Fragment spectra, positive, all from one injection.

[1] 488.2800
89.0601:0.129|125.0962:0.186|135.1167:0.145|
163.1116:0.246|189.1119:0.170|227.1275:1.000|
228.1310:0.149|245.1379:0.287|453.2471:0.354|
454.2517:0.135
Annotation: Fragments with one fitting formula: 135.1167 C10H15+, 89.0601 C4H9O2+. Formula: undetermined. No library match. It comes off at 4.5 min.

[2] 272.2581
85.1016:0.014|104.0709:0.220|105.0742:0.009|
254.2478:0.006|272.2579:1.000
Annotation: [M+H]+ of C16H33NO2; probably 2-(Dodecyldimethylammonio)acetate, CCCCCCCCCCCC[N+](C)(C)CC(=O)[O-] or a near isomer. Class: Carboxylic acids and derivatives. (p = 0.79). It comes off at 4.5 min.
Peak assignments: 85.1016: C6H13+ | 104.0709: C4H10NO2+ | 272.2579: C16H34NO2+ precursor
Chance of each structure for C16H33NO2 [M+H]+: 2-(Dodecyldimethylammonio)acetate, CCCCCCCCCCCC[N+](C)(C)CC(=O)[O-]: 0.79 | something else: 0.21

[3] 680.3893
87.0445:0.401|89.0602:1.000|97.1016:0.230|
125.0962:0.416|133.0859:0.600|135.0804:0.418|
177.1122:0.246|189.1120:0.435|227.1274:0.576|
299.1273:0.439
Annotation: Likely formula C32H54O14 ([M+NH4]+, ion C32H58NO14+). (p = 0.79). It comes off at 4.5 min.
Peak assignments: 87.0445: C4H7O2+ | 89.0602: C4H9O2+ | 97.1016: C7H13+ | 135.0804: C9H11O+ | 177.1122: C8H17O4+ | 189.1120: C9H17O4+ | 227.1274: C12H19O4+ | 299.1273: C18H19O4+

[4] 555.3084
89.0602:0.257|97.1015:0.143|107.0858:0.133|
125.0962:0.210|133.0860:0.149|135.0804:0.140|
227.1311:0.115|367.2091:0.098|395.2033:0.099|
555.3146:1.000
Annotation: Fragments with one fitting formula: 107.0858 C8H11+, 97.1015 C7H13+, 89.0602 C4H9O2+. Commonly read as 89.0602 (polyethylene glycol unit), though other structures fit. Formula: undetermined. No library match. It comes off at 4.5 min.

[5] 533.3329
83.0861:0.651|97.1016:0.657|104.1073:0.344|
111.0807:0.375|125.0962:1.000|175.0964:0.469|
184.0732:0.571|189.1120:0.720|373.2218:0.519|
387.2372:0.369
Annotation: Fragments with one fitting formula: 111.0807 C7H11O+, 104.1073 C5H14NO+, 97.1016 C7H13+, 83.0861 C6H11+. Commonly read as 104.1073 (choline), though other structures fit. Tentative formulas, best first: C28H45N4O6+, score 0.11. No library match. It comes off at 4.5 min.

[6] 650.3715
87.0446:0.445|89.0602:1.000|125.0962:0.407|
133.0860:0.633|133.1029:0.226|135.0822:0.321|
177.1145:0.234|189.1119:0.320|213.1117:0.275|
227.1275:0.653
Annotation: Tentative composition C31H56NO13+. A better scan would help confirm this. (p = 0.79). It comes off at 4.6 min.
Peak assignments: 87.0446: C4H7O2+ | 89.0602: C4H9O2+ | 177.1145: C11H15NO+• | 189.1119: C9H17O4+ | 213.1117: C11H17O4+ | 227.1275: C12H19O4+

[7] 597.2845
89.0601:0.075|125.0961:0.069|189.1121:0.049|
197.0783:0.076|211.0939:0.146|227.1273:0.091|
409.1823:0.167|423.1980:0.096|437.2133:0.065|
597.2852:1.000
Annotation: Fragments with one fitting formula: 89.0601 C4H9O2+. Commonly read as 89.0601 (polyethylene glycol unit), though other structures fit. Formula: undetermined. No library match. It comes off at 4.6 min.

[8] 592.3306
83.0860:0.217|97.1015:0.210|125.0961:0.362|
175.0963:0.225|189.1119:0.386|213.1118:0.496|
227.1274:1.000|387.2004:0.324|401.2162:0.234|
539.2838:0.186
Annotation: Tentative composition C28H50NO12+. It comes off at 4.6 min.
Peak assignments: 83.0860: C6H11+ | 97.1015: C7H13+ | 175.0963: C8H15O4+ | 189.1119: C9H17O4+ | 213.1118: C11H17O4+ | 227.1274: C12H19O4+ | 387.2004: C19H31O8+ | 401.2162: C20H33O8+ | 539.2838: C28H43O10+

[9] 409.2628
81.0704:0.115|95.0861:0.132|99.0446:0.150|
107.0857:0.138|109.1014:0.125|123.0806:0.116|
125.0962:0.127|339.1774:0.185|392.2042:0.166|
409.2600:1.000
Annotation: Fragments with one fitting formula: 123.0806 C8H11O+, 109.1014 C8H13+, 107.0857 C8H11+, 99.0446 C5H7O2+, 95.0861 C7H11+, 81.0704 C6H9+. Formula: undetermined. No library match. It comes off at 4.6 min.

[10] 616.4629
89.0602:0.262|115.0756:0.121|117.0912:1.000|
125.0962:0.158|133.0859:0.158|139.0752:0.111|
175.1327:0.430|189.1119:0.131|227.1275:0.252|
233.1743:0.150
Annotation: [M+NH4]+ of C30H62O11; probably PPG (10), CC(O)COC(C)COC(C)COC(C)COC(C)COC(C)COC(C)COC(C)COC(C)COC(C)CO or a near isomer. Class: Organooxygen compounds. A better scan would help confirm this. (p = 0.83). It comes off at 4.5 min.
Peak assignments: 89.0602: C4H9O2+ | 115.0756: C6H11O2+ | 117.0912: C6H13O2+ | 139.0752: C8H11O2+ | 175.1327: C9H19O3+ | 189.1119: C9H17O4+ | 227.1275: C12H19O4+ | 233.1743: C12H25O4+
Chance of each structure for C30H62O11 [M+NH4]+: PPG (10), CC(O)COC(C)COC(C)COC(C)COC(C)COC(C)COC(C)COC(C)COC(C)COC(C)CO: 0.43 | CC(O)COC(C)COC(C)COC(C)COC(C)COCC(C)OCC(C)OCC(C)OCC(C)OCC(C)O: 0.04 | something else: 0.53

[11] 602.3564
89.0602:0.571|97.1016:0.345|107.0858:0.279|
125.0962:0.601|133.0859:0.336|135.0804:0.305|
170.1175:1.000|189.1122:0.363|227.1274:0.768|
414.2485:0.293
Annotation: Tentative composition C30H52NO11+. Another ion of the same compound would help confirm this. (p = 0.54). It comes off at 4.6 min.
Peak assignments: 89.0602: C4H9O2+ | 97.1016: C7H13+ | 107.0858: C8H11+ | 135.0804: C9H11O+ | 170.1175: C9H16NO2+ | 189.1122: C9H17O4+ | 227.1274: C12H19O4+ | 414.2485: C21H36NO7+

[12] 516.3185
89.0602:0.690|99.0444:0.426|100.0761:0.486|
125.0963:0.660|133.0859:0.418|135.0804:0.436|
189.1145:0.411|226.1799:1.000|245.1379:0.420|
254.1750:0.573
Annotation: Fragments with one fitting formula: 100.0761 C5H10NO+, 99.0444 C5H7O2+, 89.0602 C4H9O2+. Commonly read as 89.0602 (polyethylene glycol unit), though other structures fit. Tentative formulas, best first: C26H46NO9+, score 0.47. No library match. It comes off at 4.5 min.

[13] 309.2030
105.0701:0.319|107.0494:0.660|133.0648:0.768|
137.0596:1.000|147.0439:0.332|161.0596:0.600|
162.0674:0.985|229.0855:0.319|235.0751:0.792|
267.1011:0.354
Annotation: Tentative composition C18H29O4+. (p = 0.79). It comes off at 4.5 min.
Peak assignments: 105.0701: C8H9+ | 107.0494: C7H7O+ | 133.0648: C9H9O+ | 137.0596: C8H9O2+ | 147.0439: C9H7O2+ | 161.0596: C10H9O2+ | 162.0674: C10H10O2+•

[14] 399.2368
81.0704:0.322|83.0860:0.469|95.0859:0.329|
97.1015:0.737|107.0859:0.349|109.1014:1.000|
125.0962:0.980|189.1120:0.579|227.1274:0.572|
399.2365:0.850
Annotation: Likely formula C21H34O7 ([M+H]+, ion C21H35O7+). (p = 0.71). It comes off at 4.4 min.
Peak assignments: 81.0704: C6H9+ | 83.0860: C6H11+ | 95.0859: C7H11+ | 97.1015: C7H13+ | 107.0859: C8H11+ | 109.1014: C8H13+ | 189.1120: C9H17O4+ | 227.1274: C12H19O4+ | 399.2365: C21H35O7+ precursor

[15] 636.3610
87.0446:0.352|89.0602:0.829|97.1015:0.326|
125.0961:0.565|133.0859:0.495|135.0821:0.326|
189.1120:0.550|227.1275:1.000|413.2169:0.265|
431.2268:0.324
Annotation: Tentative composition C30H54NO13+. (p = 0.90). It comes off at 4.6 min.
Peak assignments: 87.0446: C4H7O2+ | 89.0602: C4H9O2+ | 97.1015: C7H13+ | 189.1120: C9H17O4+ | 227.1275: C12H19O4+ | 413.2169: C21H33O8+ | 431.2268: C21H35O9+

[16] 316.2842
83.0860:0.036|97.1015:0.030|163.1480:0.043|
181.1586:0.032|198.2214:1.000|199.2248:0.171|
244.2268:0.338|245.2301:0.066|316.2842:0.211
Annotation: Likely formula C18H37NO3 ([M+H]+, ion C18H38NO3+). (p = 0.84). It comes off at 4.6 min.
Peak assignments: 163.1480: C12H19+ | 198.2214: C13H28N+ | 244.2268: C14H30NO2+ | 316.2842: C18H38NO3+ precursor

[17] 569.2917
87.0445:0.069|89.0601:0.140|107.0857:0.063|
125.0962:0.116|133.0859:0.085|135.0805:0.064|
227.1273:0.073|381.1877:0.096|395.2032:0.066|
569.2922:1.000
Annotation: Tentative composition C27H46NaO11+. It comes off at 4.5 min.
Peak assignments: 87.0445: C4H7O2+ | 89.0601: C4H9O2+ | 107.0857: C8H11+ | 135.0805: C9H11O+ | 227.1273: C12H19O4+ | 381.1877: C18H30NaO7+ | 395.2032: C19H32NaO7+ | 569.2922: C27H46NaO11+ precursor

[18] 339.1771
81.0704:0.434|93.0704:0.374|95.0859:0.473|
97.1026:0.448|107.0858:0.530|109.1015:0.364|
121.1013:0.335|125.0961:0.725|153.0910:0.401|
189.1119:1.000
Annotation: Fragments with one fitting formula: 121.1013 C9H13+, 109.1015 C8H13+, 107.0858 C8H11+, 95.0859 C7H11+, 93.0704 C7H9+, 81.0704 C6H9+. Formula: undetermined. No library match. It comes off at 4.6 min.

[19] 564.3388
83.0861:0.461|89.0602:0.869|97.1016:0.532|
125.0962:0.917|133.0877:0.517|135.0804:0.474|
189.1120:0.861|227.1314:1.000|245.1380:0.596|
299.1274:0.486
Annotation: Tentative composition C27H50NO11+. (p = 0.79). It comes off at 4.5 min.
Peak assignments: 83.0861: C6H11+ | 89.0602: C4H9O2+ | 97.1016: C7H13+ | 135.0804: C9H11O+ | 189.1120: C9H17O4+ | 227.1314: C15H17NO+• | 245.1380: C12H21O5+ | 299.1274: C18H19O4+

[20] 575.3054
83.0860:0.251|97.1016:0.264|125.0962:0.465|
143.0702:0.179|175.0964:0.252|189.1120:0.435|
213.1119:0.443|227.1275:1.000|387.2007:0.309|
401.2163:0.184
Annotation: Tentative composition C28H47O12+. It comes off at 4.6 min.
Peak assignments: 83.0860: C6H11+ | 97.1016: C7H13+ | 143.0702: C7H11O3+ | 175.0964: C8H15O4+ | 189.1120: C9H17O4+ | 213.1119: C11H17O4+ | 227.1275: C12H19O4+ | 387.2007: C19H31O8+ | 401.2163: C20H33O8+

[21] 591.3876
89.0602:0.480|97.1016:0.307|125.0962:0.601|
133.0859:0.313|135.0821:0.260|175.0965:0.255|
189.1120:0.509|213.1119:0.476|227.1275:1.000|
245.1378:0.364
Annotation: Tentative composition C34H55O8+. (p = 0.59). It comes off at 4.5 min.
Peak assignments: 97.1016: C7H13+ | 175.0965: C8H15O4+ | 189.1120: C9H17O4+ | 213.1119: C11H17O4+ | 227.1275: C12H19O4+ | 245.1378: C12H21O5+

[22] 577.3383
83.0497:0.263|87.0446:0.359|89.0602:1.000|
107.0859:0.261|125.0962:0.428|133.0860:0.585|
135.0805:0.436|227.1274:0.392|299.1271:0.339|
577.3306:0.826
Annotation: Fragments with one fitting formula: 107.0859 C8H11+, 89.0602 C4H9O2+, 87.0446 C4H7O2+, 83.0497 C5H7O+. Commonly read as 89.0602 (polyethylene glycol unit), though other structures fit. Tentative formulas, best first: C32H49O9+, score 0.36. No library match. It comes off at 4.5 min.

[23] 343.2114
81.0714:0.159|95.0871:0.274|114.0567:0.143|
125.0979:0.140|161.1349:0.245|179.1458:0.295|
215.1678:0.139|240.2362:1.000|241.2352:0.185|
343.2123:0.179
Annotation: Tentative composition C18H31O6+. Another ion of the same compound would help confirm this. Much of the strong signal is not assigned to this ion. It comes off at 4.6 min.

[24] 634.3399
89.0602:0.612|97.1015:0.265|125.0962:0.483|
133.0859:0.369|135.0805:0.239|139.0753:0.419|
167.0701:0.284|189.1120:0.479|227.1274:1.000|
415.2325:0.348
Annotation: Tentative composition C30H52NO13+. (p = 0.69). It comes off at 4.5 min.
Peak assignments: 89.0602: C4H9O2+ | 97.1015: C7H13+ | 135.0805: C9H11O+ | 139.0753: C8H11O2+ | 167.0701: C9H11O3+ | 189.1120: C9H17O4+ | 227.1274: C12H19O4+ | 415.2325: C21H35O8+

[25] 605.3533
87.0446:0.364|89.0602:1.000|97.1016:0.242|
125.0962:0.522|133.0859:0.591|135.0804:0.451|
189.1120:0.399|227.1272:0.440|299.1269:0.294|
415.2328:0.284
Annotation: Likely formula C30H52O12 ([M+H]+, ion C30H53O12+). (p = 0.75). It comes off at 4.5 min.
Peak assignments: 87.0446: C4H7O2+ | 89.0602: C4H9O2+ | 97.1016: C7H13+ | 135.0804: C9H11O+ | 189.1120: C9H17O4+ | 227.1272: C12H19O4+ | 299.1269: C18H19O4+ | 415.2328: C21H35O8+

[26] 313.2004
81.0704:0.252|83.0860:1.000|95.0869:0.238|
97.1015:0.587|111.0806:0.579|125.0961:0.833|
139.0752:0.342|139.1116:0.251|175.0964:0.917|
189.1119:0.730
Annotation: Tentative composition C17H29O5+. A better scan would help confirm this. (p = 0.86). It comes off at 4.5 min.
Peak assignments: 81.0704: C6H9+ | 83.0860: C6H11+ | 97.1015: C7H13+ | 111.0806: C7H11O+ | 139.0752: C8H11O2+ | 139.1116: C9H15O+ | 175.0964: C8H15O4+ | 189.1119: C9H17O4+

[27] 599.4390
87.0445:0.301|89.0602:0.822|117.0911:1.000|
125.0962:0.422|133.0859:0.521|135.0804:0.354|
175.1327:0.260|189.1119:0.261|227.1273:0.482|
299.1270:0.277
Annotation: [M+H]+ of C30H62O11; probably PPG (10), CC(O)COC(C)COC(C)COC(C)COC(C)COC(C)COC(C)COC(C)COC(C)COC(C)CO or a near isomer. Class: Organooxygen compounds. A better scan would help confirm this. (p = 0.85). It comes off at 4.5 min.
Peak assignments: 87.0445: C4H7O2+ | 89.0602: C4H9O2+ | 117.0911: C6H13O2+ | 135.0804: C9H11O+ | 175.1327: C9H19O3+ | 189.1119: C9H17O4+ | 227.1273: C12H19O4+
Chance of each structure for C30H62O11 [M+H]+: PPG (10), CC(O)COC(C)COC(C)COC(C)COC(C)COC(C)COC(C)COC(C)COC(C)COC(C)CO: 0.41 | CC(O)COC(C)COC(C)COC(C)COC(C)COCC(C)OCC(C)OCC(C)OCC(C)OCC(C)O: 0.07 | something else: 0.52

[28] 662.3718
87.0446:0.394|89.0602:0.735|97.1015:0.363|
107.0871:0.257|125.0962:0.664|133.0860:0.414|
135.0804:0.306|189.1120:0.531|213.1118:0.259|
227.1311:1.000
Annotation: Tentative composition C32H56NO13+. A better scan would help confirm this. (p = 0.68). It comes off at 4.6 min.
Peak assignments: 87.0446: C4H7O2+ | 89.0602: C4H9O2+ | 97.1015: C7H13+ | 135.0804: C9H11O+ | 189.1120: C9H17O4+ | 213.1118: C11H17O4+ | 227.1311: C15H17NO+•

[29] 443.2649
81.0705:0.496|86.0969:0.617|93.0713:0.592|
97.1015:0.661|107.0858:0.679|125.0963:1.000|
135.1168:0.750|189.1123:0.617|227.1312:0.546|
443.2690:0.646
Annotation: Fragments with one fitting formula: 135.1168 C10H15+, 107.0858 C8H11+, 97.1015 C7H13+, 86.0969 C5H12N+, 81.0705 C6H9+. Commonly read as 86.0969 (leucine or isoleucine immonium), though other structures fit. Tentative formulas, best first: C24H35N4O4+, score 0.48. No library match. It comes off at 4.5 min.

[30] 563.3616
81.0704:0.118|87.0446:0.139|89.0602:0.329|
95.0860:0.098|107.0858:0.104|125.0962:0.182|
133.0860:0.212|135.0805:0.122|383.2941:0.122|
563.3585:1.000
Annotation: Fragments with one fitting formula: 107.0858 C8H11+, 95.0860 C7H11+, 89.0602 C4H9O2+, 87.0446 C4H7O2+, 81.0704 C6H9+. Commonly read as 89.0602 (polyethylene glycol unit), though other structures fit. Formula: undetermined. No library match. It comes off at 4.6 min.

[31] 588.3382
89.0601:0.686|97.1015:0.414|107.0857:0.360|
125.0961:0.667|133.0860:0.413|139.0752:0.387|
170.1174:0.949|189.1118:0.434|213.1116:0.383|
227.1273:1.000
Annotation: Tentative composition C29H50NO11+. (p = 0.59). It comes off at 4.4 min.
Peak assignments: 89.0601: C4H9O2+ | 97.1015: C7H13+ | 107.0857: C8H11+ | 139.0752: C8H11O2+ | 170.1174: C9H16NO2+ | 189.1118: C9H17O4+ | 213.1116: C11H17O4+ | 227.1273: C12H19O4+

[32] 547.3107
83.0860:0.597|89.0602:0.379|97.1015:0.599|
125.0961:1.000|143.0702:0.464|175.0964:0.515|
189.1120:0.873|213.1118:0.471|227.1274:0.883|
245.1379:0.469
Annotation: Tentative composition C27H47O11+. It comes off at 4.5 min.
Peak assignments: 83.0860: C6H11+ | 89.0602: C4H9O2+ | 97.1015: C7H13+ | 143.0702: C7H11O3+ | 175.0964: C8H15O4+ | 189.1120: C9H17O4+ | 213.1118: C11H17O4+ | 227.1274: C12H19O4+ | 245.1379: C12H21O5+

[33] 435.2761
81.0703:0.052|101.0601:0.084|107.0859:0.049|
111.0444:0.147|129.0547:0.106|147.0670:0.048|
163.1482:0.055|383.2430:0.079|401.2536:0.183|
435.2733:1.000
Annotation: Tentative composition C25H39O6+. A better scan would help confirm this. (p = 0.84). It comes off at 4.6 min.
Peak assignments: 81.0703: C6H9+ | 101.0601: C5H9O2+ | 107.0859: C8H11+ | 111.0444: C6H7O2+ | 129.0547: C6H9O3+ | 163.1482: C12H19+ | 383.2430: C21H35O6+ | 435.2733: C25H39O6+ precursor

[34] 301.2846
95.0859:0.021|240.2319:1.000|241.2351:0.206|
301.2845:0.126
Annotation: [M+H]+ of C17H36N2O2; probably lauramidopropyl dimethylamine oxide, CCCCCCCCCCCC(=O)NCCC[N+](C)(C)[O-] or a near isomer. Class: Fatty Acyls. (p = 0.76). It comes off at 4.4 min.
Peak assignments: 240.2319: C15H30NO+ | 301.2845: C17H37N2O2+ precursor
Chance of each structure for C17H36N2O2 [M+H]+: lauramidopropyl dimethylamine oxide, CCCCCCCCCCCC(=O)NCCC[N+](C)(C)[O-]: 0.76 | something else: 0.24

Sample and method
Listed for the study as a whole: Homo sapiens, environmental samples
MS platform: Orbitrap (Q-Exactive)
Study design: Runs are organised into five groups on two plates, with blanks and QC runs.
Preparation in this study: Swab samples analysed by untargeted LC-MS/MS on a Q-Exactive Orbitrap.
Run details: material: swab
Repository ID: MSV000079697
